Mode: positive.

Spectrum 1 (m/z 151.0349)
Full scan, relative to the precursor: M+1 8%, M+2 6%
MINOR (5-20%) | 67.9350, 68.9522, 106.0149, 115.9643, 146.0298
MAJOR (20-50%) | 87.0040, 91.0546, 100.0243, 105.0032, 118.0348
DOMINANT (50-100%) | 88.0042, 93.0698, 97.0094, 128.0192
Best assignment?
Probably not a sample metabolite as such: magnesium adduct ion, MgC5H7N2O2+. This scan alone may not settle the call. Eluted at 9.9 min. Collision energy 40.

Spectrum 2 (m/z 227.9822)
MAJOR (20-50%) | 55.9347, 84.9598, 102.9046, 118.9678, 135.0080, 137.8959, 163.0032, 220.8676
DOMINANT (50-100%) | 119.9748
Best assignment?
Reads as inorganic or metal-containing ion. Eluted at 9.9 min. Collision energy 40.

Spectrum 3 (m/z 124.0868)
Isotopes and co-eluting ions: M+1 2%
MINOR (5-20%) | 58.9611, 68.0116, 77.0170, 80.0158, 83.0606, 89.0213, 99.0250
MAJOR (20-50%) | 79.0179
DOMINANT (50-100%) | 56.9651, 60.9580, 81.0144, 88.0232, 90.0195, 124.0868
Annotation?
Tentative composition C6H10N3+. May be an in-source fragment. Much of the strong signal is not assigned to this ion. Eluted at 9.9 min. Collision energy 40.

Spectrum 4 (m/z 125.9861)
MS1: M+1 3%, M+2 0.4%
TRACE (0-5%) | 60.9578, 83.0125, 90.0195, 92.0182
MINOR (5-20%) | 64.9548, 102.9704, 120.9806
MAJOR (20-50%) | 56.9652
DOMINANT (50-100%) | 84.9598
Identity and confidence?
Reads as inorganic or metal-containing ion. Eluted at 9.9 min. Collision energy 40.

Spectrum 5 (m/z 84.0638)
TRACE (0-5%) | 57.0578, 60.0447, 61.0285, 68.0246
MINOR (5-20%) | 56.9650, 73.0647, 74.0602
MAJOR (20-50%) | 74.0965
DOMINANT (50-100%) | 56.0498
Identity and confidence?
The ion is C4H7N2+. The selected precursor is its M+1 isotope peak. The spectrum may be mixed. Eluted at 9.9 min. Collision energy 40.

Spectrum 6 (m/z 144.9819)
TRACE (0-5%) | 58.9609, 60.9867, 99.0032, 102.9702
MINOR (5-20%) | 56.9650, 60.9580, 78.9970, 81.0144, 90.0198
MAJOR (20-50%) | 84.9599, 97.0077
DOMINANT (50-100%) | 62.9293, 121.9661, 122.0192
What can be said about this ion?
Reads as inorganic or metal-containing ion. The spectrum may be mixed. Eluted at 9.9 min. Collision energy 40.

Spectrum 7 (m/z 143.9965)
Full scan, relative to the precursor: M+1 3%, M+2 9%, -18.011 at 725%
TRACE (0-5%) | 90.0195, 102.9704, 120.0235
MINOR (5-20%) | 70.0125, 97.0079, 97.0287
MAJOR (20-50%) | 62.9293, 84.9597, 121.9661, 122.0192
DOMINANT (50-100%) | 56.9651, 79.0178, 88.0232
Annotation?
No formula scored well. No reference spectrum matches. Eluted at 9.9 min. Collision energy 40.

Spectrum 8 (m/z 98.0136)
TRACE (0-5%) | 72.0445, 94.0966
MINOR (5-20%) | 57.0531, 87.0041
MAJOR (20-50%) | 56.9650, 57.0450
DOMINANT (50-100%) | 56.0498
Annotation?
No formula scored well. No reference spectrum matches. The spectrum may be mixed. Eluted at 9.9 min. Collision energy 40.

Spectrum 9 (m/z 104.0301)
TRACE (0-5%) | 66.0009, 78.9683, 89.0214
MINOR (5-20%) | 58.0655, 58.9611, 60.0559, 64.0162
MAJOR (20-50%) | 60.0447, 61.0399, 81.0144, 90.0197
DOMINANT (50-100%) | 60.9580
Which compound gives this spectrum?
No formula scored well. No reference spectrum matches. Eluted at 9.9 min. Collision energy 40.

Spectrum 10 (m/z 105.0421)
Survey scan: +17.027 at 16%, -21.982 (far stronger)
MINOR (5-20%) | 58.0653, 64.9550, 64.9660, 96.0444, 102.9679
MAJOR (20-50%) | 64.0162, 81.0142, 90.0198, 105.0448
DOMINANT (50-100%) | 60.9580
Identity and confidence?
The ion is C4H6N2Na+. Another ion of the same compound would help confirm this. Much of the strong signal is not assigned to this ion. Eluted at 9.9 min. Collision energy 40.

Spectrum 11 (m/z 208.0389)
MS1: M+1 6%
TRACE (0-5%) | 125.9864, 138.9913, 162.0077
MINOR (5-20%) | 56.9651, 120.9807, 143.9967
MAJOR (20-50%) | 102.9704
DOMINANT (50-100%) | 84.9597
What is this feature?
Reads as inorganic or metal-containing ion. Eluted at 9.9 min. Collision energy 40.

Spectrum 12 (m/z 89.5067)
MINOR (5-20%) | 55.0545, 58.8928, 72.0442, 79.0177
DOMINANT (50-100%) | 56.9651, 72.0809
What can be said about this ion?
No formula scored well. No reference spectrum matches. Eluted at 10.0 min. Collision energy 40.

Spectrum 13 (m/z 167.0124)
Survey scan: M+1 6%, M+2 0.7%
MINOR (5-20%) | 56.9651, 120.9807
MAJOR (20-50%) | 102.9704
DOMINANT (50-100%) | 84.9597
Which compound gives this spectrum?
Reads as inorganic or metal-containing ion. Eluted at 10.0 min. Collision energy 40.

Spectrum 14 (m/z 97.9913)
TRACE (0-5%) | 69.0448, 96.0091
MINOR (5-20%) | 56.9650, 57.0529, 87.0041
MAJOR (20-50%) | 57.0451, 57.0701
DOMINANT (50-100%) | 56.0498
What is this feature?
No formula scored well. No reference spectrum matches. The spectrum may be mixed. Eluted at 10.0 min. Collision energy 40.

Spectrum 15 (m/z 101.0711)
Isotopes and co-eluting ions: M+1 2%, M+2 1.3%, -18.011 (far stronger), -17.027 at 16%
TRACE (0-5%) | 61.0398
MINOR (5-20%) | 59.0606 [C2H7N2+], 79.0178, 88.0232
MAJOR (20-50%) | 56.9651
DOMINANT (50-100%) | 60.0447 [C2H6NO+]
Identity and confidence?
Tentative composition C4H9N2O+. Eluted at 10.0 min. Collision energy 40.

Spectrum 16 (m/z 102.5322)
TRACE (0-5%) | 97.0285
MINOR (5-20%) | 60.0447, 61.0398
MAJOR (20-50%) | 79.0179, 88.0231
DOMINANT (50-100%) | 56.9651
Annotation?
No formula scored well. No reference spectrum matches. The spectrum may be mixed. Eluted at 10.0 min. Collision energy 40.

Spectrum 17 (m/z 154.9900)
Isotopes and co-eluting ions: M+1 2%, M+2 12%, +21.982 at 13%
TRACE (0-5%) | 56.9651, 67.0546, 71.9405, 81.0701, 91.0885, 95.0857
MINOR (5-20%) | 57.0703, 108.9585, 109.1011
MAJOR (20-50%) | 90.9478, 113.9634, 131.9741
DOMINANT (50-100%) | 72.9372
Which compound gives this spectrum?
Reads as inorganic or metal-containing ion. Eluted at 10.0 min. Collision energy 40.

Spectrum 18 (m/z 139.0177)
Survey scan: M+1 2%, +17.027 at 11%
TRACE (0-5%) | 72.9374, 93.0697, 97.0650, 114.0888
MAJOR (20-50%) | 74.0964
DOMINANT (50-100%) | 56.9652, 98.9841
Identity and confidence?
Reads as inorganic or metal-containing ion. Eluted at 10.1 min. Collision energy 40.

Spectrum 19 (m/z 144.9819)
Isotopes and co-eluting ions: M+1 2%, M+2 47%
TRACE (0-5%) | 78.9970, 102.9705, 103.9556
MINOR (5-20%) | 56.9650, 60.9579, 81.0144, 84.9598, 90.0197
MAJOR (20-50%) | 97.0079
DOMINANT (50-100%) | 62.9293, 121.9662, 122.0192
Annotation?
Reads as inorganic or metal-containing ion. Eluted at 10.1 min. Collision energy 40.

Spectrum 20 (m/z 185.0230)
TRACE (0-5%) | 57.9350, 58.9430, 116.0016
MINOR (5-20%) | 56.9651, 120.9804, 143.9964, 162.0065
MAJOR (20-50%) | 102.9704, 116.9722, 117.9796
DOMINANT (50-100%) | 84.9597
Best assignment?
Reads as inorganic or metal-containing ion. The spectrum may be mixed. Eluted at 10.1 min. Collision energy 40.

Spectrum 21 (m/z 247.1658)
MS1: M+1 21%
TRACE (0-5%) | 55.9769, 70.0201, 101.0065, 171.0722, 228.9427
MINOR (5-20%) | 92.0760, 148.0873 [C8H10N3+]
DOMINANT (50-100%) | 124.0872 [C6H10N3+]
Identity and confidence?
The ion is C12H19N6+. This scan alone may not settle the call. Eluted at 10.1 min. Collision energy 40.

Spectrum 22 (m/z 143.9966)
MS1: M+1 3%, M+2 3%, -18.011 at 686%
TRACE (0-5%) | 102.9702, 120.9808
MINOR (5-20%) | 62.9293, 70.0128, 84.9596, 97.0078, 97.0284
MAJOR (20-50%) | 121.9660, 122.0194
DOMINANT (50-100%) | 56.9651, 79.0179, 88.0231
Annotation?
No formula scored well. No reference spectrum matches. Eluted at 10.1 min. Collision energy 40.

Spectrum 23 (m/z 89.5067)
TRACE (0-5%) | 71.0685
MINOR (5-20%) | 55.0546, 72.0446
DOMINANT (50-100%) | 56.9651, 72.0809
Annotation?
No formula scored well. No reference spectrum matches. Eluted at 10.2 min. Collision energy 40.

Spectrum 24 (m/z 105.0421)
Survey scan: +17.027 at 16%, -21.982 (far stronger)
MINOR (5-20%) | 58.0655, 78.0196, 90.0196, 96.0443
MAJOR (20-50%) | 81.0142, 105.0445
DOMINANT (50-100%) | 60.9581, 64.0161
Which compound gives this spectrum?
The ion is C4H6N2Na+. Another ion of the same compound would help confirm this. Eluted at 10.2 min. Collision energy 40.

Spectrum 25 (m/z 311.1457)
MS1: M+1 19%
MINOR (5-20%) | 58.0208, 58.9254, 258.9826, 311.1468 [precursor]
DOMINANT (50-100%) | 85.0285 [C4H5O2+]
Which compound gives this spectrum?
Tentative composition C14H24NaO6+. This scan alone may not settle the call. Eluted at 10.2 min. Collision energy 40.
Candidates for C14H24O6 [M+Na]+, with the chance of each: triethyl pentane-1,3,5-tricarboxylate, CCOC(=O)CCC(CCC(=O)OCC)C(=O)OCC: 0.13; something else: 0.87

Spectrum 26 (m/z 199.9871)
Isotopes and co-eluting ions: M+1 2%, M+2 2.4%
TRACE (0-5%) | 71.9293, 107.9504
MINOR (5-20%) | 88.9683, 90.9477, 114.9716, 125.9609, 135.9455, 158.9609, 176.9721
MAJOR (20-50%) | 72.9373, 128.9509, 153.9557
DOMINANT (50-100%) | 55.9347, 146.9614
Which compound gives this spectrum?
Reads as inorganic or metal-containing ion. Eluted at 10.2 min. Collision energy 40.

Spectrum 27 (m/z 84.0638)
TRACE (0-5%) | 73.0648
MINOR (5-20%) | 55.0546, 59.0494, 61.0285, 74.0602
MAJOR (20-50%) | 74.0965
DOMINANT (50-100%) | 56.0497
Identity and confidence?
The ion is C4H7N2+. The selected precursor is its M+1 isotope peak. The spectrum may be mixed. Eluted at 10.2 min. Collision energy 40.

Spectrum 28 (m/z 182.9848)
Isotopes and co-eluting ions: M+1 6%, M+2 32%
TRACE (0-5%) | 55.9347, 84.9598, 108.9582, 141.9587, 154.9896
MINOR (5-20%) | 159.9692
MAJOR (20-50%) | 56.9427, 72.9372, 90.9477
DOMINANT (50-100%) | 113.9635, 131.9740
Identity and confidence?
Reads as inorganic or metal-containing ion. Eluted at 10.2 min. Collision energy 40.

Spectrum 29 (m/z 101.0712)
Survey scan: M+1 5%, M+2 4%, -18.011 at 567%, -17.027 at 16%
TRACE (0-5%) | 61.0398
MINOR (5-20%) | 79.0181
MAJOR (20-50%) | 59.0607 [C2H7N2+], 88.0232
DOMINANT (50-100%) | 56.9651, 60.0447 [C2H6NO+]
Identity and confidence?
Tentative composition C4H9N2O+. Eluted at 10.2 min. Collision energy 40.

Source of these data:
Sample origin: Canis lupus familiaris
Instrument: Thermo Q Exactive Orbitrap
Sample: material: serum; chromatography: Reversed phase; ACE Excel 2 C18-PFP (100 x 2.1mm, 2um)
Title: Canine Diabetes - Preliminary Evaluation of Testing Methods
